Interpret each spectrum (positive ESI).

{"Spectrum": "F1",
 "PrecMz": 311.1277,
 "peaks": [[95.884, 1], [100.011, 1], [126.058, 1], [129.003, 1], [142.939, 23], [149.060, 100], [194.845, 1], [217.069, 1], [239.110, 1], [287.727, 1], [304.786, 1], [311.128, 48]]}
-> Ranked ion formulas (unconfirmed): C19H19O4+ (score 0.31, explains 41%). Retention time: 4.5 min.

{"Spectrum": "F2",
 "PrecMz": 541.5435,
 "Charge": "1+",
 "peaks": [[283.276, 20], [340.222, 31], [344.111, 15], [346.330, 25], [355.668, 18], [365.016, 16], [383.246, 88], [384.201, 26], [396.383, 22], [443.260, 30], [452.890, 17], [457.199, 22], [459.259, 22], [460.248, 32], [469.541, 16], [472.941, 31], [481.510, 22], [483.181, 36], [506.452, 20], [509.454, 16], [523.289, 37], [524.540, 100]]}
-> Tentative composition C32H69N4O2+. Another ion of the same compound would help confirm this. Much of the strong signal is not assigned to this ion. Retention time: 5.7 min.

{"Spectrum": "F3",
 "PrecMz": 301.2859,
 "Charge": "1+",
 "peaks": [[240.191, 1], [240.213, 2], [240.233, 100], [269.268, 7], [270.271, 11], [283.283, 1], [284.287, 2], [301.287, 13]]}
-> Tentative composition C17H37N2O2+. Confidence 0.87. Retention time: 7.2 min.
Possible structures for C17H36N2O2 [M+H]+ (probability): lauramidopropyl dimethylamine oxide, CCCCCCCCCCCC(=O)NCCC[N+](C)(C)[O-] (46%); N-[2-(2-hydroxyethylamino)ethyl]tridecanamide, CCCCCCCCCCCCC(=O)NCCNCCO (4%); something else (50%)
Annotated peaks: 240.233: C15H30NO+ (loss of C2H7NO); 301.287: precursor

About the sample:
Source: Homo sapiens
Acquired on: LTQ Orbitrap Velos
Run details: material: cells; strain: HEK293T; time: 48 h; treatment: viral protein S plasmid
Data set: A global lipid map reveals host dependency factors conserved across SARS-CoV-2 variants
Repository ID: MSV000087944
